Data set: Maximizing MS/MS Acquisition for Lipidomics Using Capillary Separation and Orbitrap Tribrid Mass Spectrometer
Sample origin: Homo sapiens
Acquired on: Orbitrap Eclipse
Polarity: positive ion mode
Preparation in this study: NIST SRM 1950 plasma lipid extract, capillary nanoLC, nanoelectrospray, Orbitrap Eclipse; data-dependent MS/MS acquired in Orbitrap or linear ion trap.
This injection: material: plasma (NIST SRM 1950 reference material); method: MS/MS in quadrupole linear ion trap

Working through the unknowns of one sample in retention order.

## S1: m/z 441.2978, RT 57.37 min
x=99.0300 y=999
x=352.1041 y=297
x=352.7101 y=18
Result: Best ion formula, uncertain: C26H42NaO4+. Another ion of the same compound would help confirm this. Some main peaks are unassigned, so the spectrum may be mixed.

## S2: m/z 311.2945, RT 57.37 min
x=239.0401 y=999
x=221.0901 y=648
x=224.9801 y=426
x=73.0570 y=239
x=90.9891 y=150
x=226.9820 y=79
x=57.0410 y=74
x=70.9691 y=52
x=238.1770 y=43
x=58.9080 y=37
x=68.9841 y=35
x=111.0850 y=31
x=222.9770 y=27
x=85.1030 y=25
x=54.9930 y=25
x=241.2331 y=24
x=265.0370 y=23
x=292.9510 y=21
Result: Best ion formula, uncertain: C20H39O2+. Some main peaks are unassigned, so the spectrum may be mixed.

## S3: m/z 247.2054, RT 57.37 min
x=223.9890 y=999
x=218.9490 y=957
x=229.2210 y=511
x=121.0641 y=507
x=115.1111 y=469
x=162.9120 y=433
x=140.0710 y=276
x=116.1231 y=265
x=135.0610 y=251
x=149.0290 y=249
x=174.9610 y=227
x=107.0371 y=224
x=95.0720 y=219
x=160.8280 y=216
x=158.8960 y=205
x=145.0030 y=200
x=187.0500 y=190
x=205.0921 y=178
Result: No formula scored well. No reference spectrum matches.

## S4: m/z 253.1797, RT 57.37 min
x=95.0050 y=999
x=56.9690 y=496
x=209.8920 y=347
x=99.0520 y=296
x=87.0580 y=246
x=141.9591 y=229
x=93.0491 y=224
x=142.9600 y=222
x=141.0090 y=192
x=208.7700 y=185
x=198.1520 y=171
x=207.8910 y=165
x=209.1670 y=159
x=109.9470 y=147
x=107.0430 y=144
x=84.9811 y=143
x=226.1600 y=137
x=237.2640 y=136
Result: Best ion formula, uncertain: C15H25O3+. Another ion of the same compound would help confirm this. Some main peaks are unassigned, so the spectrum may be mixed.

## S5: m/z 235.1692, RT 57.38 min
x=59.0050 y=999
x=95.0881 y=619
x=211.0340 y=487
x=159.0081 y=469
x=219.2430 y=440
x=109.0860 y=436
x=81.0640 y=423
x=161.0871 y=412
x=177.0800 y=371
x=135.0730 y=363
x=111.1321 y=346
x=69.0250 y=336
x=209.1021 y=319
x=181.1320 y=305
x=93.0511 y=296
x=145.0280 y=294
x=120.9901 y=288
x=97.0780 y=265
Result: Best ion formula, uncertain: C15H23O2+. Some main peaks are unassigned, so the spectrum may be mixed.

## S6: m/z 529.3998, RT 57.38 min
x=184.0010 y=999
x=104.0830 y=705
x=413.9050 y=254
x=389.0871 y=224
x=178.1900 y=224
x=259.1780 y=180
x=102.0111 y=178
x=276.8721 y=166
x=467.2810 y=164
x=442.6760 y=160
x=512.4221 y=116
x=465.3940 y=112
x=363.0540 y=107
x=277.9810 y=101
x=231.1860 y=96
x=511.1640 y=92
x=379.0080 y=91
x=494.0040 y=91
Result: Best ion formula, uncertain: C32H53N2O4+. A better scan would help confirm this.

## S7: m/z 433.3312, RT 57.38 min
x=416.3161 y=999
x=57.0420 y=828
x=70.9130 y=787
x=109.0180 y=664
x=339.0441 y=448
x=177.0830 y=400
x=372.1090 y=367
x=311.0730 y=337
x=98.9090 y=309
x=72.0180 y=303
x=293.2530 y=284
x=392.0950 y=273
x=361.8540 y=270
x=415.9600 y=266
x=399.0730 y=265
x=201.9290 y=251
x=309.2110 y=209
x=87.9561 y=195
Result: Best ion formula, uncertain: C27H45O4+. Some main peaks are unassigned, so the spectrum may be mixed.

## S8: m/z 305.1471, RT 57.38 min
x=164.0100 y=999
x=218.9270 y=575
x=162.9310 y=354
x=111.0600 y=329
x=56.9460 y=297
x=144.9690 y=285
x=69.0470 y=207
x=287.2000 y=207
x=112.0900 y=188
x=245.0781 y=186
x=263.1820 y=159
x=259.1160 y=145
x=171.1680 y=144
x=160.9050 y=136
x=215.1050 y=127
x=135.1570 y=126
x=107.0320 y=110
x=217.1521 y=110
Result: Best ion formula, uncertain: C14H22N2NaO4+. Another ion of the same compound would help confirm this. Some main peaks are unassigned, so the spectrum may be mixed.

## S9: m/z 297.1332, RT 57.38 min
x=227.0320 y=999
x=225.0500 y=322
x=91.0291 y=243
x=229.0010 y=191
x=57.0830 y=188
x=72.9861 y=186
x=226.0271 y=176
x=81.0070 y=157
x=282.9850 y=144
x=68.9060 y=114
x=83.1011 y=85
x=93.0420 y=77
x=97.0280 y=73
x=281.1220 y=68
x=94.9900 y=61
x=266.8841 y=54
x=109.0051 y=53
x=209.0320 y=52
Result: No formula scored well. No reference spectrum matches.

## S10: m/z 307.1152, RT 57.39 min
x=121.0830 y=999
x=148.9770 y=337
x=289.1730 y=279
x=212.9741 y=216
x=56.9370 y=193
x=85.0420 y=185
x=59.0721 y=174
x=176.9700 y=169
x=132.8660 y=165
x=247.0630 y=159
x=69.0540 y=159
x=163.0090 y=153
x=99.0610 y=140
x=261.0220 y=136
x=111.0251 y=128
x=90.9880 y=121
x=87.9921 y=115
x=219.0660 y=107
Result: Best ion formula, uncertain: C14H20NaO6+. Another ion of the same compound would help confirm this. Some main peaks are unassigned, so the spectrum may be mixed.

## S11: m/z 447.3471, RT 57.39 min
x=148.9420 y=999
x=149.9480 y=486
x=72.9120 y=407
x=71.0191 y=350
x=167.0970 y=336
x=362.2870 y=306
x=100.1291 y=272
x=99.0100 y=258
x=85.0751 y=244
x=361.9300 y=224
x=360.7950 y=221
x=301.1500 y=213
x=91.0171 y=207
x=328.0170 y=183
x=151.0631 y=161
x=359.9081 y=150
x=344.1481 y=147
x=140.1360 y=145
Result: Best ion formula, uncertain: C28H47O4+. Some main peaks are unassigned, so the spectrum may be mixed.

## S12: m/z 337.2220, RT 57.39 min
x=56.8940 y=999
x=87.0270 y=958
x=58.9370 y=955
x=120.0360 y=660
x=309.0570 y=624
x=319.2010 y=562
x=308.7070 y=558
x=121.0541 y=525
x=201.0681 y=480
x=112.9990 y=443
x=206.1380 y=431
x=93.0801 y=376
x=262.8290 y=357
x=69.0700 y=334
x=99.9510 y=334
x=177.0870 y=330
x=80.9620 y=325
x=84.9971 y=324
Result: No formula scored well. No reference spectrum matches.

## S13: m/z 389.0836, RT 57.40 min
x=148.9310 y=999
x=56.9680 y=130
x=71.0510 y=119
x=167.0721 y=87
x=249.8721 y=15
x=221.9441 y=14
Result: Reads as inorganic or metal-containing ion.

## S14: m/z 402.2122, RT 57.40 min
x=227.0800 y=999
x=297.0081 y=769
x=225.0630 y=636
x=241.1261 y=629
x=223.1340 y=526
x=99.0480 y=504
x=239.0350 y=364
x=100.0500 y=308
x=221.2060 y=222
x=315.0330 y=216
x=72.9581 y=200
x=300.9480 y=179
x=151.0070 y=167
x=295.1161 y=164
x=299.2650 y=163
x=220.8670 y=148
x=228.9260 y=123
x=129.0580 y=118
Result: Reads as siloxane background ion. A better scan would help confirm this.

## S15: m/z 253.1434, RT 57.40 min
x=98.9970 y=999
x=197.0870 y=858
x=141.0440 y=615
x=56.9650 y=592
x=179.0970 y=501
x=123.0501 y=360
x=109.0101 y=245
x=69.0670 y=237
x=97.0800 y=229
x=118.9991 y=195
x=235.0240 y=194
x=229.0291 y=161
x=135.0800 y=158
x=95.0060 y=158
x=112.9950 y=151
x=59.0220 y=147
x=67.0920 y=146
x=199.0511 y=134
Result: No formula scored well. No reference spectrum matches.
